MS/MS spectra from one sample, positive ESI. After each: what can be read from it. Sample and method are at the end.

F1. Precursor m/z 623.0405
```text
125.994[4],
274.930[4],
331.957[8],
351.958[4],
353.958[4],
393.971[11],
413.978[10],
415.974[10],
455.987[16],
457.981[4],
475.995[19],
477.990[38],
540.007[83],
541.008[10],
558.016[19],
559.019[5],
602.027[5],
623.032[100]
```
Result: Reads as inorganic or metal-containing ion. A better scan would help confirm this. tR 5.8 min.

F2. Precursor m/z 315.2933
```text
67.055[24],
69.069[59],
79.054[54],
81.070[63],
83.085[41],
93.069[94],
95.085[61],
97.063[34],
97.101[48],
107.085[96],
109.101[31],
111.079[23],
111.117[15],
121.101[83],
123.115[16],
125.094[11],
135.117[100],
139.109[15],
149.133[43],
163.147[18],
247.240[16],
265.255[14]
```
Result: Ion formula probably C19H39O3+. Another ion of the same compound would help confirm this. tR 8.1 min.
Peak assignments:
- 67.055 C5H7+
- 69.069 C5H9+
- 79.054 C6H7+
- 81.070 C6H9+
- 83.085 C6H11+
- 93.069 C7H9+
- 95.085 C7H11+
- 97.063 C6H9O+
- 97.101 C7H13+
- 107.085 C8H11+
- 109.101 C8H13+
- 111.079 C7H11O+
- 111.117 C8H15+
- 121.101 C9H13+
- 123.115 C9H15+
- 125.094 C8H13O+
- 135.117 C10H15+
- 139.109 C9H15O+
- 149.133 C11H17+
- 163.147 C12H19+
- 247.240 C18H31+

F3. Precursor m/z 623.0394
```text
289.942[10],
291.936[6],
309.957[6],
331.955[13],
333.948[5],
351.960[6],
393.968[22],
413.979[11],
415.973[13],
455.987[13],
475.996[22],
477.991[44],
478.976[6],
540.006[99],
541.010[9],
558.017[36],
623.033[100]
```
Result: Reads as inorganic or metal-containing ion. A better scan would help confirm this. tR 6.4 min.

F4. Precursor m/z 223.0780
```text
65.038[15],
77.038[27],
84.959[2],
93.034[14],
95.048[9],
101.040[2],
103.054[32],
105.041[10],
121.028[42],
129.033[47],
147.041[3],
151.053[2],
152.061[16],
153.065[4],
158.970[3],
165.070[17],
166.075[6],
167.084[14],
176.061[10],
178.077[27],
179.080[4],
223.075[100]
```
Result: Likely formula C15H10O2 ([M+H]+, ion C15H11O2+). tR 5.4 min.
Peak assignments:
- 65.038 C5H5+
- 77.038 C6H5+
- 93.034 C6H5O+
- 101.040 C8H5+
- 103.054 C8H7+
- 121.028 C7H5O2+
- 129.033 C9H5O+
- 147.041 C9H7O2+
- 151.053 C12H7+
- 165.070 C13H9+
- 167.084 C13H11+
- 223.075 C15H11O2+ (precursor)

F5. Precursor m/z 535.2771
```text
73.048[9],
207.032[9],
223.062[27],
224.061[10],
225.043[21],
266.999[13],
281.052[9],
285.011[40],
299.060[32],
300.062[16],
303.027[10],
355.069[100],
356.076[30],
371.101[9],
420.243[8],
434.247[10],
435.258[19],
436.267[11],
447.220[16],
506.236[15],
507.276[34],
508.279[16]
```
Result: Reads as siloxane background ion. tR 8.4 min.

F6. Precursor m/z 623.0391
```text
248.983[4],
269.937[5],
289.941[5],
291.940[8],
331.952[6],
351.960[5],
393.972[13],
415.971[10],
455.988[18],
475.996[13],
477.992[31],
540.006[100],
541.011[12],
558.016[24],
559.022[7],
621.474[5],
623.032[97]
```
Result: Reads as inorganic or metal-containing ion. A better scan would help confirm this. tR 8.7 min.

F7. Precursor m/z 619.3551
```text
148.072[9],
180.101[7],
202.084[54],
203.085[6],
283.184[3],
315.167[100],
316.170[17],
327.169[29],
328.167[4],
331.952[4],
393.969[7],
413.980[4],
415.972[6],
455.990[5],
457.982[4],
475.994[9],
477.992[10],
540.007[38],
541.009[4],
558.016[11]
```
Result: Tentatively Stercobilinogen, CCC1C(=O)NC(Cc2[nH]c(Cc3[nH]c(CC4NC(=O)C(C)C4CC)c(C)c3CCC(=O)O)c(CCC(=O)O)c2C)C1C (C33H48N4O6, [M+Na]+). A better scan would help confirm this. tR 5.4 min.
Candidates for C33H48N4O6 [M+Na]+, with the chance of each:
- Stercobilinogen, CCC1C(=O)NC(Cc2[nH]c(Cc3[nH]c(CC4NC(=O)C(C)C4CC)c(C)c3CCC(=O)O)c(CCC(=O)O)c2C)C1C (57%)
- not listed (43%)

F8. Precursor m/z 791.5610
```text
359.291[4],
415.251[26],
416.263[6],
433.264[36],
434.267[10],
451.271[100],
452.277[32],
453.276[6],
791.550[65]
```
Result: The ion is C48H80KO6+. Another ion of the same compound would help confirm this. Some main peaks are unassigned, so the spectrum may be mixed. tR 6.9 min.

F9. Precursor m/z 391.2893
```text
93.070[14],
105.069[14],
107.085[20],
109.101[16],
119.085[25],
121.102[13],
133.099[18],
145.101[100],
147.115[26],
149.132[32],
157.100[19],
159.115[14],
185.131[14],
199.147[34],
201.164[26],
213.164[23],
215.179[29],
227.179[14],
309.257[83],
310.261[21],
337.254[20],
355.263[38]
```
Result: Likely formula C24H38O4 ([M+H]+, ion C24H39O4+). A better scan would help confirm this. tR 5.7 min.
Peak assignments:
- 93.070 C7H9+
- 105.069 C8H9+
- 107.085 C8H11+
- 109.101 C8H13+
- 119.085 C9H11+
- 121.102 C9H13+
- 133.099 C10H13+
- 145.101 C11H13+
- 147.115 C11H15+
- 149.132 C11H17+
- 157.100 C12H13+
- 159.115 C12H15+
- 185.131 C14H17+
- 199.147 C15H19+
- 201.164 C15H21+
- 213.164 C16H21+
- 215.179 C16H23+
- 227.179 C17H23+
- 309.257 C23H33+
- 337.254 C24H33O+
- 355.263 C24H35O2+
Candidates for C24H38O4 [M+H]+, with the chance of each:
- Apocholic acid, CC(CCC(=O)O)C1CCC2=C3CCC4CC(O)CCC4(C)C3CC(O)C21C (30%)
- CC(CCC(=O)O)C1CCC2C3CCC4CCCCC4(C)C3C(=O)C(O)C12C (7%)
- 3beta-Hydroxy-11-oxo-5beta-cholan-24-oic Acid, CC(CCC(=O)O)C1CCC2C3CCC4CC(O)CCC4(C)C3C(=O)CC12C (5%)
- 3a,7k-chenodeoxy-cholic-acid, CC(CCC(=O)O)C1CCC2C3C(=O)CC4CC(O)CCC4(C)C3CCC12C (4%)
- not listed (54%)

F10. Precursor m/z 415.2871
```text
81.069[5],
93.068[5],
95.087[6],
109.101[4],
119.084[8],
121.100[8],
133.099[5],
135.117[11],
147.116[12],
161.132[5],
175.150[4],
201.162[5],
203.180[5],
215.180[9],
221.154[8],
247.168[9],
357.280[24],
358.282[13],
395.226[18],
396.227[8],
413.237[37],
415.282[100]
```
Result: The ion is C24H40NaO4+. tR 6.0 min.
Peak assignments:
- 109.101 C8H13+
- 121.100 C9H13+
- 135.117 C10H15+
- 147.116 C11H15+
- 161.132 C12H17+
- 203.180 C15H23+
- 215.180 C16H23+
- 221.154 C14H21O2+
- 357.280 C24H37O2+
- 415.282 C24H40NaO4+ (precursor)

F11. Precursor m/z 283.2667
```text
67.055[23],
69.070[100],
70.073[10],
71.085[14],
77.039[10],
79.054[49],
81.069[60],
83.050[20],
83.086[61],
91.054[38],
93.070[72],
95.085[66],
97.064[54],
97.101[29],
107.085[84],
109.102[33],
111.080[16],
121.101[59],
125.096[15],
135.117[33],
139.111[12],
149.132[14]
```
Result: Likely the lipid FA 18:1 (C18H34O2, [M+H]+). A better scan would help confirm this. tR 7.1 min.
Peak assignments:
- 67.055 C5H7+
- 69.070 C5H9+
- 71.085 C5H11+
- 77.039 C6H5+
- 79.054 C6H7+
- 81.069 C6H9+
- 83.050 C5H7O+
- 83.086 C6H11+
- 91.054 C7H7+
- 93.070 C7H9+
- 95.085 C7H11+
- 97.064 C6H9O+
- 97.101 C7H13+
- 107.085 C8H11+
- 109.102 C8H13+
- 111.080 C7H11O+
- 121.101 C9H13+
- 125.096 C8H13O+
- 135.117 C10H15+
- 139.111 C9H15O+
- 149.132 C11H17+

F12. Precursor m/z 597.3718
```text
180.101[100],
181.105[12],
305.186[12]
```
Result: Ion formula probably C33H49N4O6+. A better scan would help confirm this. tR 5.4 min.
Peak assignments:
- 180.101 C10H14NO2+
Candidates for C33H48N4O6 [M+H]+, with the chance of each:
- Stercobilinogen, CCC1C(=O)NC(Cc2[nH]c(Cc3[nH]c(CC4NC(=O)C(C)C4CC)c(C)c3CCC(=O)O)c(CCC(=O)O)c2C)C1C (38%)
- not listed (62%)

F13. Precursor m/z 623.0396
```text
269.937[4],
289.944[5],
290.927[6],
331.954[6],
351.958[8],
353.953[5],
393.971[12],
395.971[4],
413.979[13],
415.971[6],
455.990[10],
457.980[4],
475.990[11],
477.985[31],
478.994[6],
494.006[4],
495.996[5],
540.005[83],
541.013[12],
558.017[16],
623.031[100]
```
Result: Reads as inorganic or metal-containing ion. A better scan would help confirm this. tR 7.7 min.

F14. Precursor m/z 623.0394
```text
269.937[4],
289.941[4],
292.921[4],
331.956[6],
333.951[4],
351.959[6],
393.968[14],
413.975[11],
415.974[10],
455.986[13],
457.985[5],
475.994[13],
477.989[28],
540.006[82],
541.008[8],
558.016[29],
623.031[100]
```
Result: Reads as inorganic or metal-containing ion. A better scan would help confirm this. tR 4.8 min.

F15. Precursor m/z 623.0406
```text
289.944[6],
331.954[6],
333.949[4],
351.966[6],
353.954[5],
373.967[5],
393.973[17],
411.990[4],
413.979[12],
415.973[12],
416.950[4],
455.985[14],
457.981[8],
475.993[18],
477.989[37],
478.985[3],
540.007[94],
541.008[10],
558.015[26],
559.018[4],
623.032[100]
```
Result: Reads as inorganic or metal-containing ion. A better scan would help confirm this. tR 5.3 min.

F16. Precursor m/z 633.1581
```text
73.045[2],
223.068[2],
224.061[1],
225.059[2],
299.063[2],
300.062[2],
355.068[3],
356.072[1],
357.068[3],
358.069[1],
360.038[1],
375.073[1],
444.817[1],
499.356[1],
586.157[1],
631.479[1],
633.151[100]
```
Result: Reads as siloxane background ion. A better scan would help confirm this. tR 9.0 min.

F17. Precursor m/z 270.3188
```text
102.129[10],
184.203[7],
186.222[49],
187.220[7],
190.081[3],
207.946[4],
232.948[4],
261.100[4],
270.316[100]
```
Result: Ion formula probably C18H40N+. A better scan would help confirm this. tR 6.1 min.
Peak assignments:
- 184.203 C12H26N+
- 186.222 C12H28N+
- 270.316 C18H40N+ (precursor)

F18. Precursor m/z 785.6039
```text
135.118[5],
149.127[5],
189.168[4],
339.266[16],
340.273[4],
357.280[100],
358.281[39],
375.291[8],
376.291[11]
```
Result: Ion formula probably C48H81O8+. A better scan would help confirm this. tR 5.6 min.
Peak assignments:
- 135.118 C10H15+
- 339.266 C24H35O+
- 357.280 C24H37O2+
- 375.291 C24H39O3+
Candidates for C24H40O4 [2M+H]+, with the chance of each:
- Deoxycholic acid, CC(CCC(=O)O)C1CCC2C3CCC4CC(O)CCC4(C)C3CC(O)C12C (30%)
- ChenoDeoxyCholic acid, CC(CCC(=O)O)C1CCC2C3C(O)CC4CC(O)CCC4(C)C3CCC12C (7%)
- Hyodeoxycholic acid, CC(CCC(=O)O)C1CCC2C3CC(O)C4CC(O)CCC4(C)C3CCC12C (3%)
- not listed (60%)

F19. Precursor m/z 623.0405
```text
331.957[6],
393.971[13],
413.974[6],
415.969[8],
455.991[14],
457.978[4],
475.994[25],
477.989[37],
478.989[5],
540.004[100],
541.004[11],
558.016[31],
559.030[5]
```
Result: Reads as inorganic or metal-containing ion. A better scan would help confirm this. tR 6.9 min.

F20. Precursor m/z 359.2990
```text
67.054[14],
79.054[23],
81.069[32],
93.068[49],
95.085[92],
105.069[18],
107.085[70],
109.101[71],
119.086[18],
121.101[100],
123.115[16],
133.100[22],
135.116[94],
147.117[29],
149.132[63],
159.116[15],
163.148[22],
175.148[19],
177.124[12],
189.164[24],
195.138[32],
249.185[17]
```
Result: Ion formula probably C24H39O2+. A better scan would help confirm this. tR 6.9 min.
Peak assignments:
- 67.054 C5H7+
- 79.054 C6H7+
- 81.069 C6H9+
- 93.068 C7H9+
- 95.085 C7H11+
- 105.069 C8H9+
- 107.085 C8H11+
- 109.101 C8H13+
- 119.086 C9H11+
- 121.101 C9H13+
- 123.115 C9H15+
- 133.100 C10H13+
- 135.116 C10H15+
- 147.117 C11H15+
- 149.132 C11H17+
- 159.116 C12H15+
- 163.148 C12H19+
- 175.148 C13H19+
- 189.164 C14H21+
- 195.138 C12H19O2+
- 249.185 C16H25O2+

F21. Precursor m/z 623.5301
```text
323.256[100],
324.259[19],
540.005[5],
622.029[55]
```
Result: Ion formula probably C36H72NaO6+. A better scan would help confirm this. tR 7.2 min.

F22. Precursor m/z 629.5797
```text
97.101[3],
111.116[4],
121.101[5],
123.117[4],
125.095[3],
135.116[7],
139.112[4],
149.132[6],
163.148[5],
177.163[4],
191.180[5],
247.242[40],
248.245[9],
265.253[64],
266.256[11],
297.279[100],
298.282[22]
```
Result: Ion formula probably C38H77O6+. A better scan would help confirm this. tR 8.1 min.
Peak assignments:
- 121.101 C9H13+
- 135.116 C10H15+
- 149.132 C11H17+
- 163.148 C12H19+
- 177.163 C13H21+
- 191.180 C14H23+
- 247.242 C18H31+
- 265.253 C18H33O+
- 297.279 C19H37O2+
Candidates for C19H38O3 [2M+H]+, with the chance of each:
- Methyl 12-hydroxyoctadecanoate, CCCCCCC(O)CCCCCCCCCCC(=O)OC (14%)
- methyl 11-hydroxyoctadecanoate, CCCCCCCC(O)CCCCCCCCCC(=O)OC (10%)
- methyl 10-hydroxyoctadecanoate, CCCCCCCCC(O)CCCCCCCCC(=O)OC (9%)
- methyl (9R)-9-hydroxyoctadecanoate, CCCCCCCCCC(O)CCCCCCCC(=O)OC (4%)
- methyl 14-hydroxyoctadecanoate, CCCCC(O)CCCCCCCCCCCCC(=O)OC (3%)
- not listed (60%)

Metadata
Species: Homo sapiens
Mass spectrometer: maXis
Study design: Untargeted metabolomics of human fecal samples from people with inflammatory bowel disease (Crohn's disease, ulcerative colitis) and healthy people, to relate metabolite profiles to disease group and severity. Runs include extraction blanks, no-injection blanks and standard mixes.
Preparation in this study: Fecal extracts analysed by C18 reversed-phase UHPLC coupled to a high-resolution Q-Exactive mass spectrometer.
Material: feces
Clinical group: healthy
Data set: IBD Severity Part 2 Human Samples
